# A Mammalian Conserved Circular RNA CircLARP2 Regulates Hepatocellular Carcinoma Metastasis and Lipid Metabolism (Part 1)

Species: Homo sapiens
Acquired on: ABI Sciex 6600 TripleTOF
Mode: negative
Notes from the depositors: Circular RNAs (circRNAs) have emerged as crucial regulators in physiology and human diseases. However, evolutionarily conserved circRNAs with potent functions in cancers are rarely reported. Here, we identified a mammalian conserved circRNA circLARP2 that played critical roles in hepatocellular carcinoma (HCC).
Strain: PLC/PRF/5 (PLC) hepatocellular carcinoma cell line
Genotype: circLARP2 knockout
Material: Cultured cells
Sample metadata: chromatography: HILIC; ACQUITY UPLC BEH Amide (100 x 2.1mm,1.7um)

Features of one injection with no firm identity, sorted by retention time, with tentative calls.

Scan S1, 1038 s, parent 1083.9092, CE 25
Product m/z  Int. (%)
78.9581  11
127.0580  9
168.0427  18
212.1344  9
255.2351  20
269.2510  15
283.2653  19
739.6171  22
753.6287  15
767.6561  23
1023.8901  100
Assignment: Likely formula C62H123N2O7P ([M+HCOO]-, ion C63H124N2O9P-). Confidence 0.74.
Peak formulas, by exact mass: 168.0427 = C4H11NO4P-; 283.2653 = C18H35O2-; 1023.8901 = C61H120N2O7P-

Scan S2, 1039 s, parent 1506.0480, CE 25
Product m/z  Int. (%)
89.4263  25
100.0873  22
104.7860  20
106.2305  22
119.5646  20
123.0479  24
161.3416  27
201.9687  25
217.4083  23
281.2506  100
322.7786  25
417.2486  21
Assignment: Tentative composition C85H151O17P2-. Much of the strong signal is not assigned to this ion.

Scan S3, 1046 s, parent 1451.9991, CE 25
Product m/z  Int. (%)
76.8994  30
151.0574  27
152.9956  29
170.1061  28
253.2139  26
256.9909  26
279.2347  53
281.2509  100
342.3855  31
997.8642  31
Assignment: Tentative composition C81H145O17P2-. This scan alone may not settle the call.

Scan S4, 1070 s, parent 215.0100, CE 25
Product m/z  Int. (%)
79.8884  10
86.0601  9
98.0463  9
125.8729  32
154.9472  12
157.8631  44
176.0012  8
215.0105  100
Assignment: Likely inorganic or metal-containing ion. Confidence 0.65. The spectrum may be mixed.

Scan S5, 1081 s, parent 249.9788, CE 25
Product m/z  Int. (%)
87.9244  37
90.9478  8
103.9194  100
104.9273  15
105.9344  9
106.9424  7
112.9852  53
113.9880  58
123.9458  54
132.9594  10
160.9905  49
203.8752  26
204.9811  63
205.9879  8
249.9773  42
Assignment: Likely inorganic or metal-containing ion. Confidence 0.80.

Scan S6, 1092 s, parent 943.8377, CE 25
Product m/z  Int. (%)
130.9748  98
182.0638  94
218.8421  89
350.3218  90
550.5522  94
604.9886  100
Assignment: Tentative composition C60H111O7-. Much of the strong signal is not assigned to this ion.

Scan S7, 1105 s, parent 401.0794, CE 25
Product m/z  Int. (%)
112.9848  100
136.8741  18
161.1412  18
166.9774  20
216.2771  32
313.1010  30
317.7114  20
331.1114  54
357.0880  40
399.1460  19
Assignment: Precursor loses CO2 to 357.0880.

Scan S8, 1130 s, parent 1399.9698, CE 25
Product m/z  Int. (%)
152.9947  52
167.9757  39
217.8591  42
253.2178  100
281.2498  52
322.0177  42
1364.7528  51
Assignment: Tentative composition C77H141O17P2-. Confidence 0.63.
Peak formulas, by exact mass: 253.2178 = C16H29O2-; 281.2498 = C18H33O2-; 322.0177 = C14H12O5P2-•

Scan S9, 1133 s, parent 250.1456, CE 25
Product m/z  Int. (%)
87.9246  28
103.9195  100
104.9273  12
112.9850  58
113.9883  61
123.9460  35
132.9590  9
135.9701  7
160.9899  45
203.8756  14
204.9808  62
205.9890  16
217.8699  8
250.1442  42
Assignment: Likely inorganic or metal-containing ion. Confidence 0.80. The spectrum may be mixed.

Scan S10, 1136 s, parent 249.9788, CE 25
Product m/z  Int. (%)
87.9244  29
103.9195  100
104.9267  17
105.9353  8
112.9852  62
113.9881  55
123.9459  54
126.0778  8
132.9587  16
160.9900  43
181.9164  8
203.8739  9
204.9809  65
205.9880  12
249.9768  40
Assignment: Likely inorganic or metal-containing ion. Confidence 0.80.

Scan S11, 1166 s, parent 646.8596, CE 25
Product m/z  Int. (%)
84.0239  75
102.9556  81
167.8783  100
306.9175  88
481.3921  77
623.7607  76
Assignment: Likely inorganic or metal-containing ion. Confidence 0.65.

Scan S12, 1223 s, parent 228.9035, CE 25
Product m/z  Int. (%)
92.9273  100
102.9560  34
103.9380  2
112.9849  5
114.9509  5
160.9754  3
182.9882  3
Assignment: Likely inorganic or metal-containing ion. Confidence 0.80.

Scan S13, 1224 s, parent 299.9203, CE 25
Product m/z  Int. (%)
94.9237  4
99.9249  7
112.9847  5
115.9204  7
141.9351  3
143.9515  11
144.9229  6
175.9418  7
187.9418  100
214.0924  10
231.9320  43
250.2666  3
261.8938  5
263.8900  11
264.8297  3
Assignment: Likely inorganic or metal-containing ion. Confidence 0.80.

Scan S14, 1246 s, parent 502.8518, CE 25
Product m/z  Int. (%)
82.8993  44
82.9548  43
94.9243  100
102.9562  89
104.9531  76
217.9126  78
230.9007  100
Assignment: Likely inorganic or metal-containing ion. Confidence 0.80.

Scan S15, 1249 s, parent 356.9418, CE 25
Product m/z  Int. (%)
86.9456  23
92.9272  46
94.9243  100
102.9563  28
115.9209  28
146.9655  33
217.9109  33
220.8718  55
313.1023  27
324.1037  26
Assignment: Likely inorganic or metal-containing ion. Confidence 0.65.

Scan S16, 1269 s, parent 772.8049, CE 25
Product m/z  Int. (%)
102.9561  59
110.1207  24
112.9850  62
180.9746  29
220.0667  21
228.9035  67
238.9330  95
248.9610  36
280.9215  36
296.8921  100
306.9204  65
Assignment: Reads as salt cluster ion (C10H10O20Cl2Na11-). Confidence 0.85.

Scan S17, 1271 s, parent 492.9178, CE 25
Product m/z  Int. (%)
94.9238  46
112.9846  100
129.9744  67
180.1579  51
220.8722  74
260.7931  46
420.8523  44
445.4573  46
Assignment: Likely inorganic or metal-containing ion. Confidence 0.65.

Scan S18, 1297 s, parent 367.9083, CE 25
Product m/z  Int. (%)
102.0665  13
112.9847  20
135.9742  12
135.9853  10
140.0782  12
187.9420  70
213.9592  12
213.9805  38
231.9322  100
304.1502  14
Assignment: Likely inorganic or metal-containing ion. Confidence 0.80.

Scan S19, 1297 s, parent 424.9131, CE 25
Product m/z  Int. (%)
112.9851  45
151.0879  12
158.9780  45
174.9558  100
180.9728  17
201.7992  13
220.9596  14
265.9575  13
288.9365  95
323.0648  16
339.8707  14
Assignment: Likely inorganic or metal-containing ion. Confidence 0.80.

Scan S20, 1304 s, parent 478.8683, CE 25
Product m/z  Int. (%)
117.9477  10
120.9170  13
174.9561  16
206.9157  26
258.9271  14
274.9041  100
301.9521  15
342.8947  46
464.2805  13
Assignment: Likely inorganic or metal-containing ion. Confidence 0.80.

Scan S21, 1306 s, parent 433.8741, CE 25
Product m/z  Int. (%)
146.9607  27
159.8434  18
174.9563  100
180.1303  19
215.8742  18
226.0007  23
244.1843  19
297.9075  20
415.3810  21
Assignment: Likely inorganic or metal-containing ion. Confidence 0.65.

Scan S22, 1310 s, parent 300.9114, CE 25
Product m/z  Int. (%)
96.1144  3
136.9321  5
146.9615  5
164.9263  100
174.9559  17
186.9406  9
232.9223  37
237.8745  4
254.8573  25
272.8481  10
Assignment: Likely inorganic or metal-containing ion. Confidence 0.65. The spectrum may be mixed.

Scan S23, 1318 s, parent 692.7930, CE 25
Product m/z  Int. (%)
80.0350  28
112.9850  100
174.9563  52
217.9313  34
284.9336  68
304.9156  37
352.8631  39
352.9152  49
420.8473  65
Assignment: Likely inorganic or metal-containing ion. Confidence 0.65.

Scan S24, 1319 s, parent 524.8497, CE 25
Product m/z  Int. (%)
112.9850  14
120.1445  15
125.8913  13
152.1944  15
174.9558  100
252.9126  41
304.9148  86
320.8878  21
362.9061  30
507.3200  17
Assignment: Likely inorganic or metal-containing ion. Confidence 0.80.

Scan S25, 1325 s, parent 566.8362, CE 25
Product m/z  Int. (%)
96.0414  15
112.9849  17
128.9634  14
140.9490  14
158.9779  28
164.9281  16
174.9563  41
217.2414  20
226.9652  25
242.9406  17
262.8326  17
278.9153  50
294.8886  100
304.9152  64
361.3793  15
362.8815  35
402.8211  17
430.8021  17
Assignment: Likely inorganic or metal-containing ion. Confidence 0.80.
